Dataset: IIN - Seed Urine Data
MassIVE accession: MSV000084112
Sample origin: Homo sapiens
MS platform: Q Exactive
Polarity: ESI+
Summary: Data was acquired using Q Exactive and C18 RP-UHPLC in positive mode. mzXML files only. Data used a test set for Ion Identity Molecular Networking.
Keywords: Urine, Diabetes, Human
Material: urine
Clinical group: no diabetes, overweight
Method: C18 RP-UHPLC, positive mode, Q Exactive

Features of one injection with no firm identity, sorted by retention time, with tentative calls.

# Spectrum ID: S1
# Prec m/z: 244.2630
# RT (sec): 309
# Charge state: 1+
Mz 57.070 Int 155 "C4H9+"
Mz 61.040 Int 51
Mz 62.060 Int 233 "C2H8NO+"
Mz 71.086 Int 123 "C5H11+"
Mz 83.022 Int 45
Mz 85.101 Int 65 "C6H13+"
Mz 121.101 Int 23
Mz 132.969 Int 23
Mz 180.976 Int 28
Mz 244.263 Int 999 "C15H34NO+ (precursor)"
$$$$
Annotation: Tentative composition C15H34NO+. This scan alone may not settle the call. Confidence 0.78.
Possible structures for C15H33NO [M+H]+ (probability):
laurixamine, CCCCCCCCCCCCOCCCN (0.15)
15-aminopentadecan-1-ol, NCCCCCCCCCCCCCCCO (0.03)
15-aminopentadecan-2-ol, CC(O)CCCCCCCCCCCCCN (0.03)
not listed (0.79)

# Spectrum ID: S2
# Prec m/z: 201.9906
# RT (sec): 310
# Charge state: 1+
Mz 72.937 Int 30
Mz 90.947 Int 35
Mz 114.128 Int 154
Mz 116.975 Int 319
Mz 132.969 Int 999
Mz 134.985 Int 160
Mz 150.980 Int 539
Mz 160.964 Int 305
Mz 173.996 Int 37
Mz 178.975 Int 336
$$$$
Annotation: Reads as inorganic or metal-containing ion. Confidence 0.80.

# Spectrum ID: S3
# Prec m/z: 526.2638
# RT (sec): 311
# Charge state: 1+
Mz 85.029 Int 97 "C4H5O2+"
Mz 114.066 Int 282
Mz 141.018 Int 512 "C6H5O4+"
Mz 191.106 Int 476 "C12H15O2+"
Mz 205.123 Int 599 "C13H17O2+"
Mz 217.122 Int 93 "C14H17O2+"
Mz 245.154 Int 190 "C16H21O2+"
Mz 273.219 Int 97
Mz 287.200 Int 999 "C19H27O2+"
Mz 463.231 Int 399 "C25H35O8+"
$$$$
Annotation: C26H40NO10+; most likely C26H36O10 as [M+NH4]+. No structure assigned. Confidence 0.85.

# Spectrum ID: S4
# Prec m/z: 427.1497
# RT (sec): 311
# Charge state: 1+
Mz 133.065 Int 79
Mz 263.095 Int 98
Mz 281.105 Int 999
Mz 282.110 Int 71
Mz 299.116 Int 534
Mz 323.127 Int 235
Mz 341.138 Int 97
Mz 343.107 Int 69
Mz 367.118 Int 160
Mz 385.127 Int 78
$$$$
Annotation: Tentative formulas, best first: C22H23N2O7+ (score 0.74, explains 92%). Top candidate: [M+H]+ of C22H22N2O7. Assuming C22H23N2O7+: fragments: 385.127 C21H21O7+, 367.118 C21H19O6+, 343.107 C21H15N2O3+, 341.138 C20H21O5+, 323.127 C20H19O4+, 133.065 C9H9O+.

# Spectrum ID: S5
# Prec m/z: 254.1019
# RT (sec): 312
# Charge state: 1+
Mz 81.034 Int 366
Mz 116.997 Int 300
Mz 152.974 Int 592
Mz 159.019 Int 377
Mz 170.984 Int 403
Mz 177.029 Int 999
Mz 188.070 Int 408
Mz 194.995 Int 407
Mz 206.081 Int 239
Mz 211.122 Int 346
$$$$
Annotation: Reads as calcium adduct ion (CaC6H20N3O5+). Confidence 0.61.

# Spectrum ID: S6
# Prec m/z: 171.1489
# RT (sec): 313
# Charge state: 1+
Mz 72.045 Int 390 "C3H6NO+"
Mz 84.044 Int 375 "C4H6NO+"
Mz 89.071 Int 548 "C3H9N2O+"
Mz 97.065 Int 259 "C6H9O+"
Mz 98.024 Int 284
Mz 100.076 Int 584 "C5H10NO+"
Mz 126.092 Int 199 "C7H12NO+"
Mz 130.050 Int 415
Mz 154.086 Int 248
Mz 171.149 Int 999 "C9H19N2O+ (precursor)"
$$$$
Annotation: C9H19N2O+; most likely C9H18N2O as [M+H]+. No structure assigned. Confidence 0.81.

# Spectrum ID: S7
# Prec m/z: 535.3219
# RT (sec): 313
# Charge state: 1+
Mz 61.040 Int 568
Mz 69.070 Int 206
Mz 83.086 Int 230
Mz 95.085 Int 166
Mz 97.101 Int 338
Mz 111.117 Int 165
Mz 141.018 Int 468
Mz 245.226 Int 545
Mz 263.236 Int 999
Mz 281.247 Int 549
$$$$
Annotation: By mass alone: 111.117 C8H15+, 97.101 C7H13+, 95.085 C7H11+, 83.086 C6H11+, 69.070 C5H9+. Tentative formulas, best first: C25H47N2O10+ (score 0.39, explains 100%).

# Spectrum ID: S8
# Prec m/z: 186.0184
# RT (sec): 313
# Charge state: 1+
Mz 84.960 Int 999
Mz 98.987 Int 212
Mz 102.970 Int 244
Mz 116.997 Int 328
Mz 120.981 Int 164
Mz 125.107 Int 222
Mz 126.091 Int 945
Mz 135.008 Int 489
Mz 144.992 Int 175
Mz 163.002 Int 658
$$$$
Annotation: Reads as inorganic or metal-containing ion. This scan alone may not settle the call. Confidence 0.78.

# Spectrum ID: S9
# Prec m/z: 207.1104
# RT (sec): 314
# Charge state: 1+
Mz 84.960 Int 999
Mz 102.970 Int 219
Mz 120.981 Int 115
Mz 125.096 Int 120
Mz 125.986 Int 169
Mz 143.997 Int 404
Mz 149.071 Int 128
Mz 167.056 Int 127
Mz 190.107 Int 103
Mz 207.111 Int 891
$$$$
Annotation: Tentative composition C9H16N2NaO2+. This ion alone may not settle the call. Some main peaks are unassigned, so the spectrum may be mixed.

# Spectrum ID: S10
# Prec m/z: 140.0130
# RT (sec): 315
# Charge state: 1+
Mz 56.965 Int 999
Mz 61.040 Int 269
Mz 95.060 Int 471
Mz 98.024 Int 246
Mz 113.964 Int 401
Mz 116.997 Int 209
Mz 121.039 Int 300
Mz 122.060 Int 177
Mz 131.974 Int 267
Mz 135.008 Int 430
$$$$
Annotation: No annotation.

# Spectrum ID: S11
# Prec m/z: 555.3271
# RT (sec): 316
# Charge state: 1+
Mz 61.040 Int 122
Mz 135.117 Int 49 "C10H15+"
Mz 161.133 Int 40 "C12H17+"
Mz 175.148 Int 39
Mz 201.164 Int 43 "C15H21+"
Mz 257.227 Int 82 "C19H29+"
Mz 283.241 Int 768 "C21H31+"
Mz 284.245 Int 81
Mz 301.252 Int 999 "C21H33O+"
Mz 302.255 Int 92
$$$$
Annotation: C28H47N2O9+; most likely C28H43NO9 as [M+NH4]+. No structure assigned. Confidence 0.73.
Possible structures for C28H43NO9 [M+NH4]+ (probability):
CC(=O)C1CCC2C3CCC4CC(OC(=O)NC5OC(C(=O)O)C(O)C(O)C5O)CCC4(C)C3CCC12C (in silico) (0.13)
not listed (0.87)

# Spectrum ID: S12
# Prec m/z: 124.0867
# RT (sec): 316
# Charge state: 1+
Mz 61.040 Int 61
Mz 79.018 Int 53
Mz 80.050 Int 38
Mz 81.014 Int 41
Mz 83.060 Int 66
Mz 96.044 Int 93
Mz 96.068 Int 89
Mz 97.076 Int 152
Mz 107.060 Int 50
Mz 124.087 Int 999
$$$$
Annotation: The ion is C6H10N3+.

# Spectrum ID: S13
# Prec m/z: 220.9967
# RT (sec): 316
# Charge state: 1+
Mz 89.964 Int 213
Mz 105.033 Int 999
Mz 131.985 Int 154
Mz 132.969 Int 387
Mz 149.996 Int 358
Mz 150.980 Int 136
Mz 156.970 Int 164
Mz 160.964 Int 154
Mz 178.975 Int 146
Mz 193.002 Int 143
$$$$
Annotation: Reads as iron adduct ion (FeC3H9N4O4+). This scan alone may not settle the call. Confidence 0.82.

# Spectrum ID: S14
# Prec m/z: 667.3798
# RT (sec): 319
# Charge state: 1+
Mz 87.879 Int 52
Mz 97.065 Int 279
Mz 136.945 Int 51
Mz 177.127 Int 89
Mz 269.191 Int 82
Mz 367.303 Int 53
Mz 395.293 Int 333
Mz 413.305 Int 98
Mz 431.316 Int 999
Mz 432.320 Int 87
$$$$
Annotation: Tentative formulas, best first: C34H55N2O11+ (score 0.13, explains 71%).

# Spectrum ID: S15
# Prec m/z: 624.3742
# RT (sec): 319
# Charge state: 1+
Mz 97.065 Int 230 "C6H9O+"
Mz 126.022 Int 65
Mz 159.117 Int 43 "C12H15+"
Mz 177.128 Int 119 "C12H17O+"
Mz 367.300 Int 62 "C26H39O+"
Mz 377.283 Int 48
Mz 395.293 Int 321 "C27H39O2+"
Mz 413.304 Int 157 "C27H41O3+"
Mz 431.316 Int 999 "C27H43O4+"
Mz 432.321 Int 138
$$$$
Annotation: C33H54NO10+; most likely C33H50O10 as [M+NH4]+. No structure assigned. Likely class: Steroids and steroid derivatives. Confidence 0.72.

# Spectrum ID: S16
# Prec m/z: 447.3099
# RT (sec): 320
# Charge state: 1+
Mz 97.065 Int 368 "C6H9O+"
Mz 97.101 Int 187 "C7H13+"
Mz 114.066 Int 999
Mz 145.101 Int 270 "C11H13+"
Mz 236.237 Int 172
Mz 267.173 Int 285
Mz 268.181 Int 202 "C19H24O+•"
Mz 393.278 Int 742 "C27H37O2+"
Mz 411.290 Int 679 "C27H39O3+"
Mz 412.293 Int 165
$$$$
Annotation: C27H43O5+; most likely C27H42O5 as [M+H]+. No structure assigned. Confidence 0.78.
Possible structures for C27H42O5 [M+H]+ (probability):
7alpha,12alpha-dihydroxy-3-oxocholest-4-en-27-oic acid, CC(CCCC(C)C1CCC2C3C(O)CC4=CC(=O)CCC4(C)C3CC(O)C12C)C(=O)O (0.35)
CC(CCC(O)C(C)C(=O)O)C1CCC2C3C(O)CC4=CC(=O)CCC4(C)C3CCC12C (0.07)
not listed (0.58)

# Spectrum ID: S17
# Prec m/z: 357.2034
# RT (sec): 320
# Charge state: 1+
Mz 60.081 Int 106
Mz 81.070 Int 32
Mz 85.028 Int 999 "C4H5O2+"
Mz 86.032 Int 34
Mz 95.086 Int 33
Mz 99.044 Int 75 "C5H7O2+"
Mz 121.101 Int 29
Mz 202.107 Int 20
Mz 297.206 Int 73 "C17H29O4+"
Mz 357.204 Int 857 "C20H30NaO4+ (precursor)"
$$$$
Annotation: Tentative composition C20H30NaO4+. The call may need more than this one scan. Confidence 0.65.
Possible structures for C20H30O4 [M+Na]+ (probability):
CC=C(C)C(=O)OC1C=C(C(=O)O)CCC=C(C)CCCC1(C)C (0.15)
Lapidine, CC=C(C)C(=O)OC1CC(C)=CC(=O)C2(C)CCC(O)(C(C)C)C12 (0.05)
not listed (0.80)

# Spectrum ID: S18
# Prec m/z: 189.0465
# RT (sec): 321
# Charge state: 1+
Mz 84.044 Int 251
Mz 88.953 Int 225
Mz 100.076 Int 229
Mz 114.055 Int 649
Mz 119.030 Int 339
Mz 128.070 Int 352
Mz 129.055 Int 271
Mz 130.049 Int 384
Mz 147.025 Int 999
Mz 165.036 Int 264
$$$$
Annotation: By mass alone: 130.049 C5H8NO3+, 129.055 C6H9O3+, 114.055 C5H8NO2+.

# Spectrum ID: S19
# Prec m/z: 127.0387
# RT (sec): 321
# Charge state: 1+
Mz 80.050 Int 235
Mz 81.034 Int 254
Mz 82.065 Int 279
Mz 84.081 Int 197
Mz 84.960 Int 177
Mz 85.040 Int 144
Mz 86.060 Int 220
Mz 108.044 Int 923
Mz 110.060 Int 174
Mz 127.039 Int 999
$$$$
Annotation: Precursor loses CH2O2 to 81.034. By mass alone: 85.040 C3H5N2O+, 81.034 C5H5O+.

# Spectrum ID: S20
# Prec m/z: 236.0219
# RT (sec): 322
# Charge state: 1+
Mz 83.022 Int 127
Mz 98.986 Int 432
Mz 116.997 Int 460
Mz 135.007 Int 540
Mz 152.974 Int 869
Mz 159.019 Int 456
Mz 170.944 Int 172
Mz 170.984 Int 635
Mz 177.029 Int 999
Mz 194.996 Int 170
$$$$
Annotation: Reads as calcium adduct ion (CaC7H8N4O3+). Confidence 0.57.

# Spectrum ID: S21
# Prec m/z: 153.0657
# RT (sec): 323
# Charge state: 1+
Mz 56.965 Int 13
Mz 61.040 Int 15
Mz 68.008 Int 15
Mz 77.013 Int 65 "C4HN2+"
Mz 86.018 Int 21
Mz 100.029 Int 26
Mz 110.060 Int 35 "C6H8NO+"
Mz 126.055 Int 33 "C6H8NO2+"
Mz 136.039 Int 39 "C7H6NO2+"
Mz 153.066 Int 999 "C7H9N2O2+ (precursor)"
$$$$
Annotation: Likely N1-Methyl-2-pyridone-5-carboxamide, Cn1cc(C(N)=O)ccc1=O (C7H8N2O2, [M+H]+). Confidence 0.86.
Possible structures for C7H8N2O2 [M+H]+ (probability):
N1-Methyl-2-pyridone-5-carboxamide, Cn1cc(C(N)=O)ccc1=O (0.86)
not listed (0.14)

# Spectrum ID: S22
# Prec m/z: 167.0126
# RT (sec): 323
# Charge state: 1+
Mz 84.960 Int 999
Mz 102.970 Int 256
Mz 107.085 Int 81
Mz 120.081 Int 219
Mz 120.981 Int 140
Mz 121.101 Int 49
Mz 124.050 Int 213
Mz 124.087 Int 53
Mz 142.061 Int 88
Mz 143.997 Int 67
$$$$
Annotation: Reads as inorganic or metal-containing ion. This scan alone may not settle the call. Confidence 0.78.

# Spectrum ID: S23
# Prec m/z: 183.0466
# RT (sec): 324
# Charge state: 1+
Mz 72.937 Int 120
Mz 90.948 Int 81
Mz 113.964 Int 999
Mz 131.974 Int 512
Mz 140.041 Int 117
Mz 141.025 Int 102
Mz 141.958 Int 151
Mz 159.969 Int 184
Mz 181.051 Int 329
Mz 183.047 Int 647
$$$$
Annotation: Reads as iron adduct ion (FeC8H15O+). Confidence 0.73.

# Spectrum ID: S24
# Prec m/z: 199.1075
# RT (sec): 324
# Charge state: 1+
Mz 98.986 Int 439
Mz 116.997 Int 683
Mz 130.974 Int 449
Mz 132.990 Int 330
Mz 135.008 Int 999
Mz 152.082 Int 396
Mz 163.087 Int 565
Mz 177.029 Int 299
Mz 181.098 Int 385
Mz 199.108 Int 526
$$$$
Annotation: Tentative composition C9H15N2O3+. This scan alone may not settle the call. Some main peaks are unassigned, so the spectrum may be mixed.

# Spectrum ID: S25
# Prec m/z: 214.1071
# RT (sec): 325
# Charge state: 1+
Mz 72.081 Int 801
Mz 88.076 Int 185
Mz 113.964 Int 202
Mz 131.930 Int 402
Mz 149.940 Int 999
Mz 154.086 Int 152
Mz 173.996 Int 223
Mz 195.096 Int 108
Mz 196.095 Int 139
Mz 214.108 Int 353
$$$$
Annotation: Tentative composition C10H16NO4+. This scan alone may not settle the call.

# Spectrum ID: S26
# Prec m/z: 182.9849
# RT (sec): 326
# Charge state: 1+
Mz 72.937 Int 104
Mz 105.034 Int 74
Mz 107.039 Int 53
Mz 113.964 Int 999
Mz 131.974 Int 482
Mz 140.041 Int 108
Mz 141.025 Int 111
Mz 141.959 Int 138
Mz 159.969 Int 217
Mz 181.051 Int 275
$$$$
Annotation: Reads as inorganic or metal-containing ion. This scan alone may not settle the call. Confidence 0.78.

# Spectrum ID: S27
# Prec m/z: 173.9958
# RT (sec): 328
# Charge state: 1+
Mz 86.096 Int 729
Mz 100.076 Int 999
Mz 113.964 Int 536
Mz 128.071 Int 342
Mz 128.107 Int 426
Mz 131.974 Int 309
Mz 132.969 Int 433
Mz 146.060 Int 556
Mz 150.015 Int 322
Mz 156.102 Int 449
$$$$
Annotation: Not annotated.

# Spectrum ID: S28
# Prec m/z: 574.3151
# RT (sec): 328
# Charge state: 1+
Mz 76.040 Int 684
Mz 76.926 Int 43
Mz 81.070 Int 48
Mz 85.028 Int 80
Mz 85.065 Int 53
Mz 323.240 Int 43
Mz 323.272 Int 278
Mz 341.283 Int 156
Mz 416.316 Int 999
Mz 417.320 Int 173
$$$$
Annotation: By mass alone: 85.065 C5H9O+, 85.028 C4H5O2+, 76.040 C2H6NO2+. Tentative formulas, best first: C27H48N3O8S+ (score 0.19, explains 93%).

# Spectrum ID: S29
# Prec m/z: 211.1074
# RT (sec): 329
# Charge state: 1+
Mz 70.065 Int 219 "C4H8N+"
Mz 86.060 Int 160 "C4H8NO+"
Mz 98.060 Int 67 "C5H8NO+"
Mz 111.044 Int 13 "C6H7O2+"
Mz 114.055 Int 69 "C5H8NO2+"
Mz 150.936 Int 20
Mz 164.082 Int 14
Mz 168.946 Int 48
Mz 194.092 Int 31
Mz 211.108 Int 999 "C10H15N2O3+ (precursor)"
$$$$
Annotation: Tentatively Cyclic-Pro-hyp, O=C1C2CC(O)CN2C(=O)C2CCCN12 or a related isomer (C10H14N2O3, [M+H]+). Confidence 0.61.
Possible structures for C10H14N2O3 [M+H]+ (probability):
Cyclic-Pro-hyp, O=C1C2CC(O)CN2C(=O)C2CCCN12 (0.61)
not listed (0.39)

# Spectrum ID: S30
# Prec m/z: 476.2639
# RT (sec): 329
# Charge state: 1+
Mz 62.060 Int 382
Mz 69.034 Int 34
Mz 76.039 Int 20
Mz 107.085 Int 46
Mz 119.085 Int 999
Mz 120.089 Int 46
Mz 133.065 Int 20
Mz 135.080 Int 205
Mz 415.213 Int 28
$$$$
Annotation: Tentative formulas, best first: C26H38NO7+ (score 0.85, explains 91%). Assuming C26H38NO7+: assigned ions: 135.080 C9H11O+, 119.085 C9H11+, 107.085 C8H11+.

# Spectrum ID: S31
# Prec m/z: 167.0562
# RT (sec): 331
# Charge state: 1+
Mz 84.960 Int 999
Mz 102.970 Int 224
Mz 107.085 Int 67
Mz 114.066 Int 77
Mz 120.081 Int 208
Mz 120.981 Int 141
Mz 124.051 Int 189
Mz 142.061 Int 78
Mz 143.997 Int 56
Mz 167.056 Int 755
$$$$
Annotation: C6H7N4O2+; most likely C6H6N4O2 as [M+H]+. No structure assigned. Some main peaks are unassigned, so the spectrum may be mixed.

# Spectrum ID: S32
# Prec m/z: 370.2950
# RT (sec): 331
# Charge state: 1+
Mz 60.081 Int 112 "C3H10N+"
Mz 85.028 Int 999 "C4H5O2+"
Mz 86.032 Int 23
Mz 95.086 Int 25
Mz 144.102 Int 32
Mz 311.221 Int 54 "C18H31O4+"
Mz 370.295 Int 472 "C21H40NO4+ (precursor)"
$$$$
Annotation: C21H40NO4+; most likely C21H40NO4 as [M]+. No structure assigned. Likely class: Fatty Acyls. Confidence 0.89.

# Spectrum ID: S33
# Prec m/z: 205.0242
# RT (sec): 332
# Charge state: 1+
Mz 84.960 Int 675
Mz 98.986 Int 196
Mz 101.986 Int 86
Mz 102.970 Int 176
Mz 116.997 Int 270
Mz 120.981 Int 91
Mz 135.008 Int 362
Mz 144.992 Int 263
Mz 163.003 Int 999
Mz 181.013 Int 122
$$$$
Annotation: Reads as calcium adduct ion (CaC3H9N4O4+). Confidence 0.82.

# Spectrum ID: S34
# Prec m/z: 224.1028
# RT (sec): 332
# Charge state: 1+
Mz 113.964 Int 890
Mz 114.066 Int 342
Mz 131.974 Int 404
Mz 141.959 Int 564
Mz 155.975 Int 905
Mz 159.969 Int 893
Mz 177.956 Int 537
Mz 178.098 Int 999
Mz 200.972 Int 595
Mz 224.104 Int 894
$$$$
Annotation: Tentative composition C10H14N3O3+. The call may need more than this one scan. Some main peaks are unassigned, so the spectrum may be mixed.
